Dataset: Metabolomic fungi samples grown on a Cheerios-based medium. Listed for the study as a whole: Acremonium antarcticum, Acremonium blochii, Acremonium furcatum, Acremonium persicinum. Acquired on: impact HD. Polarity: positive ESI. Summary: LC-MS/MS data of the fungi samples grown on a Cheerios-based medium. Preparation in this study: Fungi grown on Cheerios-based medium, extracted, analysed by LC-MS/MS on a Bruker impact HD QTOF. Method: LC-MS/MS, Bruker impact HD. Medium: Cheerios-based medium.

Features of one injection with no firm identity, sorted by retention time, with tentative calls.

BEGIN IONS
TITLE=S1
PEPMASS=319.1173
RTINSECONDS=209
193.049 999 C10H9O4+
255.101 855 C16H15O3+
227.107 687 C15H15O2+
219.065 659 C12H11O4+
273.112 632 C16H17O4+
207.065 627 C11H11O4+
221.044 619 C11H9O5+
165.055 487 C9H9O3+
177.054 377 C10H9O3+
217.049 376 C12H9O4+
159.044 373 C10H7O2+
241.086 322 C15H13O3+
283.097 317
189.055 288 C11H9O3+
END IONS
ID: C17H19O6+; most likely C17H18O6 as [M+H]+. No structure assigned. (p = 0.82).
Chance of each structure: 0.11 COc1c(C)c2c(c(O)c1CC=C(C)C(O)CC(=O)O)C(=O)OC2 as [M+H-H2O]+ | 0.04 Mycochromenic acid, COc1c(C)c2c(c3c1C=CC(C)(CCC(=O)O)O3)C(=O)OC2 as [M+H]+ | 0.85 something else

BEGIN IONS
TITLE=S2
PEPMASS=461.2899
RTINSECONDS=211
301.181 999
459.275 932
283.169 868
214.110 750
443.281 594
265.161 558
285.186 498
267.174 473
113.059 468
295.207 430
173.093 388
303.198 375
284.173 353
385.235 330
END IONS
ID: Best ion formula, uncertain: C27H41O6+.

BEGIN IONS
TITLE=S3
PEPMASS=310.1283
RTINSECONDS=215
194.053 999
193.049 970 C10H9O4+
175.075 699 C11H11O2+
219.065 502 C12H11O4+
165.054 126 C9H9O3+
145.063 121 C10H9O+
195.055 119
176.078 103
275.090 100 C15H15O5+
166.057 96
203.106 62 C13H15O2+
233.081 59 C13H13O4+
247.095 54 C14H15O4+
220.068 52
END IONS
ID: C15H20NO6+; most likely C15H16O6 as [M+NH4]+. No structure assigned. (p = 0.96).
Chance of each structure for C15H16O6 [M+NH4]+: 0.15 COc1c(C)c(OCC=C(C)C(=O)O)cc2c1COC2=O | 0.10 COc1c(C)c2c(c(O)c1CC=C(C)C(=O)O)C(=O)OC2 | 0.05 COc1c(C)c2c(c3c1CC(C(C)C(=O)O)O3)C(=O)OC2 (in silico) | 0.70 something else

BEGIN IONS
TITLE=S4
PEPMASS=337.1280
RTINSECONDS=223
273.112 999 C16H17O4+
221.044 901 C11H9O5+
205.049 673 C11H9O4+
175.039 609 C10H7O3+
301.107 483 C17H17O5+
255.102 372 C16H15O3+
193.049 358 C10H9O4+
217.049 191 C12H9O4+
283.096 167 C17H15O4+
227.106 157 C15H15O2+
274.116 155
207.064 143 C11H11O4+
319.118 126 C17H19O6+
164.107 110
END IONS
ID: Tentatively COc1c(C)c2c(c(O)c1CC=C(C)C(O)CC(=O)O)C(=O)OC2 (C17H20O7, [M+H]+). (p = 0.52).
Chance of each structure for C17H20O7 [M+H]+: 0.52 COc1c(C)c2c(c(O)c1CC=C(C)C(O)CC(=O)O)C(=O)OC2 | 0.04 COc1c(C)c2c(c(O)c1CC=C(C)CCC(=O)O)C(=O)OC2O (in silico) | 0.03 COc1c(CC=C(C)CCC(=O)O)c(O)c2c(c1CO)COC2=O (in silico) | 0.41 something else

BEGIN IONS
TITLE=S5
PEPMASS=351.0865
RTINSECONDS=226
333.075 999 C20H13O5+
315.066 857 C20H11O4+
291.064 603 C18H11O4+
287.071 581
316.070 422
305.081 420 C19H13O4+
207.063 302
235.061 292
203.034 258 C11H7O4+
288.077 231
161.096 231
263.070 221 C17H11O3+
334.078 219
277.085 211 C18H13O3+
END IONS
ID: Composition C20H15O6+; not identified further. A better scan would help confirm this. (p = 0.94)

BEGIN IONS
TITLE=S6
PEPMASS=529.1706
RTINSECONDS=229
397.091 999 C21H17O8+
415.103 409
398.095 269
179.033 215 C9H7O4+
493.151 208
511.159 175 C27H27O10+
193.050 151 C10H9O4+
401.087 151 C20H17O9+
379.081 143 C21H15O7+
416.106 104
223.060 95 C11H11O5+
383.078 82
465.156 80
289.107 76 C16H17O5+
END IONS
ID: Best ion formula, uncertain: C27H29O11+. (p = 0.57).
Chance of each structure for C27H28O11 [M+H]+: 0.20 COc1cccc2c1C(=O)c1c(O)c3c(c(O)c1C2=O)CC(O)(C(=O)CO)CC3OC1CCC(O)C(C)O1 | 0.04 COc1cccc2c1C(=O)c1c(O)c3c(c(O)c1C2=O)CC(O)(C(=O)CO)CC3OC1CC(O)CC(C)O1 | 0.76 something else

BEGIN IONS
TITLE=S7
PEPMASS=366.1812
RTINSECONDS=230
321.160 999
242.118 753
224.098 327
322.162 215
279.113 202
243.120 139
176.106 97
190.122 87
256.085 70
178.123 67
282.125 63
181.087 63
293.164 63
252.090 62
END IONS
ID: C21H24N3O3+; most likely C21H23N3O3 as [M+H]+. No structure assigned.

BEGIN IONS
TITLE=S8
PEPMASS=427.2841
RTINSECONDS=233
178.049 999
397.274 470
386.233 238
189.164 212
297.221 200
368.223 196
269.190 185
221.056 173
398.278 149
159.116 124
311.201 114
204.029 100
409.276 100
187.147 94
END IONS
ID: Best ion formula, uncertain: C27H39O4+. Some main peaks are unassigned, so the spectrum may be mixed.

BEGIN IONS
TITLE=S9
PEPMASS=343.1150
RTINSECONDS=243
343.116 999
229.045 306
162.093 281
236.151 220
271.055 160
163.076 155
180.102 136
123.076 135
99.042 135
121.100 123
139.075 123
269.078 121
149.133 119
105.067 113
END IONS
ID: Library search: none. Formula: undetermined. Fragments with one fitting formula: 149.133 C11H17+.

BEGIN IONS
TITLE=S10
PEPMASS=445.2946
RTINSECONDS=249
285.185 999 C19H25O2+
427.284 590 C27H39O4+
267.175 430
409.273 342 C27H37O3+
113.059 299 C6H9O2+
369.243 278
297.221 261 C21H29O+
337.152 258
286.189 236
428.289 161
85.064 144 C5H9O+
121.065 124 C8H9O+
410.276 122
370.245 110
END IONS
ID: C27H41O5+; most likely C27H40O5 as [M+H]+. No structure assigned. Likely class: Steroids and steroid derivatives. (p = 0.77)

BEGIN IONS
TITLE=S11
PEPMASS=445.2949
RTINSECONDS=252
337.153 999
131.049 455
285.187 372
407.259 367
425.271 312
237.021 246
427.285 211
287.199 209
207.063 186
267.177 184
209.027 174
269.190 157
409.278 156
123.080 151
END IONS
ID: Best ion formula, uncertain: C27H41O5+.

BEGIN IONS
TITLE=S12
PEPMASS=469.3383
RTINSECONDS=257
171.076 999 C7H11N2O3+
454.259 908
436.248 713
246.076 429 C13H12NO4+
84.044 362 C4H6NO+
143.081 354 C6H11N2O2+
264.086 232
200.201 228 C12H26NO+
299.269 211 C17H35N2O2+
455.261 180
202.216 165 C12H28NO+
437.252 144
302.100 99
126.055 98 C6H8NO2+
END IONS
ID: Best ion formula, uncertain: C24H45N4O5+. A better scan would help confirm this. (p = 0.69)

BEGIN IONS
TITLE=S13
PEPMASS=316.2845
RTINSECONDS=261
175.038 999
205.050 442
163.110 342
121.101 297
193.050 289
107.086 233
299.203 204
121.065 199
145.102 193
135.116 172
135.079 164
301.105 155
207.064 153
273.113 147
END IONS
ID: Best ion formula, uncertain: C18H38NO3+. Some main peaks are unassigned, so the spectrum may be mixed.

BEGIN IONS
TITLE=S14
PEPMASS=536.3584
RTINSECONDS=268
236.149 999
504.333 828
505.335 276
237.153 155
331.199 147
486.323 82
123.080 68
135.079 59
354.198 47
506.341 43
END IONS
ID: Best ion formula, uncertain: C30H50NO7+. The call may need more than this one scan.

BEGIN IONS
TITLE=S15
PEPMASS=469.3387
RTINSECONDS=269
171.076 999 C7H11N2O3+
163.038 472 C9H7O3+
143.081 391 C6H11N2O2+
84.044 333 C4H6NO+
200.201 304 C12H26NO+
412.249 198
299.271 187 C22H35+
206.082 183
268.108 172
187.150 139
172.078 121
72.081 120 C4H10N+
440.234 107
117.069 101 C9H9+
END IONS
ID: Best ion formula, uncertain: C24H45N4O5+. A better scan would help confirm this. (p = 0.72)

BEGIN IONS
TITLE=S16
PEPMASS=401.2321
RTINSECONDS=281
193.049 999 C10H9O4+
179.033 525 C9H7O4+
189.164 384 C14H21+
401.233 380 C24H33O5+ (precursor)
163.039 145 C9H7O3+
135.116 134 C10H15+
194.052 113
207.175 102
191.179 90 C14H23+
133.101 89 C10H13+
217.049 83 C12H9O4+
190.168 78
147.117 72 C11H15+
180.037 67
END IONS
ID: C24H33O5+; most likely C24H32O5 as [M+H]+. No structure assigned. (p = 0.86)

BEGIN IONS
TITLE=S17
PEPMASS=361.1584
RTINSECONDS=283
218.105 999 C12H14N2O2+•
217.097 923 C12H13N2O2+
207.065 634
245.092 510 C13H13N2O3+
188.070 370 C11H10NO2+
246.099 313 C13H14N2O3+•
153.036 312 C8H9OS+
359.240 305
160.075 194 C10H10NO+
159.046 170
148.075 146 C9H10NO+
189.078 130 C11H11NO2+•
293.095 129 C14H17N2O3S+ (piece *Oc1ccc(C=C2C(=O)N(C)C(SC)C(=O)N2C)cc1)
247.099 128
END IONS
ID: [M+H]+ of C19H24N2O3S, probably Fusaperazine E, CSC1C(=O)N(C)C(=Cc2ccc(OCC=C(C)C)cc2)C(=O)N1C. Likely class: Carboxylic acids and derivatives. (p = 0.81).
Chance of each structure for C19H24N2O3S [M+H]+: 0.81 Fusaperazine E, CSC1C(=O)N(C)C(=Cc2ccc(OCC=C(C)C)cc2)C(=O)N1C | 0.19 something else

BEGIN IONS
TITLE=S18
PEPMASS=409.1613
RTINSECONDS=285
217.097 999 C12H13N2O2+
245.092 983 C13H13N2O3+
218.104 590 C12H14N2O2+•
293.096 433 C14H17N2O3S+
153.036 402 C8H9OS+
246.098 372
188.070 185 C11H10NO2+
187.053 132
107.049 124 C7H7O+
159.058 120 C6H11N2OS+
160.075 91 C10H10NO+
219.108 76
148.075 75 C9H10NO+
141.065 75 C6H9N2O2+
END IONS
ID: Tentatively bis(methylthio)silvatin, CSC1C(=O)N(C)C(Cc2ccc(OCC=C(C)C)cc2)(SC)C(=O)N1C or a related isomer (C20H28N2O3S2, [M+H]+). Likely class: Carboxylic acids and derivatives. (p = 0.68).
Chance of each structure for C20H28N2O3S2 [M+H]+: 0.68 bis(methylthio)silvatin, CSC1C(=O)N(C)C(Cc2ccc(OCC=C(C)C)cc2)(SC)C(=O)N1C | 0.06 CC=C(C)COc1ccc(CC2(SC)C(=O)N(C)C(SC)C(=O)N2C)cc1 | 0.26 something else

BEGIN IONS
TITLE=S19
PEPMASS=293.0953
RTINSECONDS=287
217.096 999 C12H13N2O2+
218.103 909 C12H14N2O2+•
129.069 620 C10H9+
153.036 541 C8H9OS+
160.074 502 C10H10NO+
143.084 484
107.048 387
123.081 377 C8H11O+
175.029 327
187.054 283
148.077 267
189.100 257
237.109 257
149.093 253
END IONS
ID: Best ion formula, uncertain: C14H17N2O3S+. (p = 0.71)

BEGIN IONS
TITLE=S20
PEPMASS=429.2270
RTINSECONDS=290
223.169 999 C14H23O2+
177.163 842 C13H21+
147.116 723 C11H15+
163.148 657 C12H19+
205.158 648 C14H21O+
187.148 603 C14H19+
207.065 591 C11H11O4+
163.037 526 C9H7O3+
121.101 474 C9H13+
111.080 399 C7H11O+
145.100 383 C11H13+
95.084 335 C7H11+
107.085 323 C8H11+
109.100 314 C8H13+
END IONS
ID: C25H33O6+; most likely C25H32O6 as [M+H]+. No structure assigned. (p = 0.84)

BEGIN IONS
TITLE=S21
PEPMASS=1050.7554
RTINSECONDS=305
1050.755 999 C54H100N9O11+ (precursor)
649.454 209 C35H61N4O7+
564.401 184
280.226 134 C17H30NO2+
650.458 73
493.363 66
762.540 49 C35H72N9O9+
565.405 44
861.602 40
763.539 33
289.222 31 C13H29N4O3+
862.607 29 C44H80N9O8+
494.367 27
651.461 25
END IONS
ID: C54H100N9O11+; most likely C54H99N9O11 as [M+H]+. No structure assigned. (p = 0.88).
Chance of each structure for C54H99N9O11 [M+H]+: 0.30 Emericellipsin A, CCCCCCCCC(C)C(=O)N1CCC(C)C1C(=O)NC(CC(C)CC(O)CC(=O)CC)C(=O)NC(C)C(=O)NC(C)(C)C(=O)NC(C(=O)NC(C)(CC)C(=O)NCCC(=O)NC(C)CNCCO)C(C)CC | 0.03 CCCCCCCCC(C)C(=O)N1CC(C)CC1C(=O)NC(CC(C)CC(O)CC(=O)CC)C(=O)NC(C)C(=O)NC(C)(C)C(=O)NC(C(=O)NC(C)(CC)C(=O)NCCC(=O)NC(C)CNCCO)C(C)CC (in silico) | 0.67 something else

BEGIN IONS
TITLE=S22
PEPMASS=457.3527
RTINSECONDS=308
161.132 999 C12H17+
121.100 359 C9H13+
119.084 270 C9H11+
215.165 247
165.163 168 C12H21+
179.143 152 C12H19O+
162.136 145
197.154 123
135.115 109 C10H15+
109.100 109 C8H13+
95.085 95 C7H11+
133.101 66 C10H13+
189.163 62 C14H21+
151.147 59 C11H19+
END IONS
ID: Best ion formula, uncertain: C26H49O6+. (p = 0.57)

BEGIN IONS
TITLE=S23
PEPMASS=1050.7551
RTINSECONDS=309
1050.755 999 C54H100N9O11+ (precursor)
649.451 182
564.401 144
280.225 134 C17H30NO2+
479.337 113
493.365 91
650.472 88
635.210 77
181.085 55 C10H13O3+
565.403 51
281.232 50 C15H29N4O+
480.337 44
427.229 44
637.211 42
END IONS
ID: Best ion formula, uncertain: C54H100N9O11+. (p = 0.58).
Chance of each structure for C54H99N9O11 [M+H]+: 0.31 Emericellipsin A, CCCCCCCCC(C)C(=O)N1CCC(C)C1C(=O)NC(CC(C)CC(O)CC(=O)CC)C(=O)NC(C)C(=O)NC(C)(C)C(=O)NC(C(=O)NC(C)(CC)C(=O)NCCC(=O)NC(C)CNCCO)C(C)CC | 0.69 something else

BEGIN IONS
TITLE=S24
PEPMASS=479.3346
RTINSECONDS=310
479.335 999 C26H48NaO6+ (precursor)
263.161 266 C14H24NaO3+
308.295 190
239.162 145 C12H24NaO3+
264.165 43
309.299 38
281.173 31
219.171 30 C13H24NaO+
240.164 23
END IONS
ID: Best ion formula, uncertain: C26H48NaO6+. (p = 0.78)

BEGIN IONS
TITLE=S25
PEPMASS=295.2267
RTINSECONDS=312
151.111 999 C10H15O+
93.069 446 C7H9+
81.033 411 C5H5O+
95.085 388 C7H11+
277.215 376 C18H29O2+
105.070 348 C8H9+
107.085 348 C8H11+
123.080 343 C8H11O+
165.126 336 C11H17O+
95.048 318 C6H7O+
91.054 316 C7H7+
133.100 280 C10H13+
81.070 267 C6H9+
163.111 266 C11H15O+
END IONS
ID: Tentatively the lipid FA 18:3;O (C18H30O3, [M+H]+). (p = 0.69)

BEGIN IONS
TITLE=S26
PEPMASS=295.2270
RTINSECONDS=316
151.111 999 C10H15O+
277.216 758 C18H29O2+
81.033 680 C5H5O+
95.049 645 C6H7O+
81.069 513 C6H9+
165.127 455 C11H17O+
133.100 320
147.116 319 C11H15+
107.085 315 C8H11+
93.069 312 C7H9+
95.085 274 C7H11+
161.132 263 C12H17+
123.080 263 C8H11O+
91.054 257 C7H7+
END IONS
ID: Tentatively the lipid FA 18:3;O (C18H30O3, [M+H]+). (p = 0.69)

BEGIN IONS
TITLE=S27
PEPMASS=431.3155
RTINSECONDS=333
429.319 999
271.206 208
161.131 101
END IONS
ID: Composition C27H43O4+; not identified further. A better scan would help confirm this. Some main peaks are unassigned, so the spectrum may be mixed.

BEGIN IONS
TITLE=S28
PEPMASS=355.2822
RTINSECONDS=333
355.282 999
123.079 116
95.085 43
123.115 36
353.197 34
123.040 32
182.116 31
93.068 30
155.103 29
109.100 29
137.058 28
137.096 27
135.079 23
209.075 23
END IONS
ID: Best ion formula, uncertain: C21H39O4+. A better scan would help confirm this.

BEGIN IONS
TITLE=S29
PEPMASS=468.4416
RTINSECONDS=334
368.353 999 C23H46NO2+
311.294 812 C20H39O2+
468.441 484 C29H58NO3+ (precursor)
369.356 300
102.092 183 C5H12NO+
312.297 171
328.320 122 C20H42NO2+
267.172 103
391.258 85
159.115 69 C12H15+
123.040 62
123.117 60 C9H15+
149.095 59 C10H13O+
223.088 58
END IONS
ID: Tentatively CCCCCCCCCCCCCCCCCC(=O)OCCN1C(C)(C)CC(O)CC1(C)C or a related isomer (C29H57NO3, [M+H]+). Likely class: Fatty Acyls. (p = 0.58).
Chance of each structure for C29H57NO3 [M+H]+: 0.58 CCCCCCCCCCCCCCCCCC(=O)OCCN1C(C)(C)CC(O)CC1(C)C | 0.42 something else
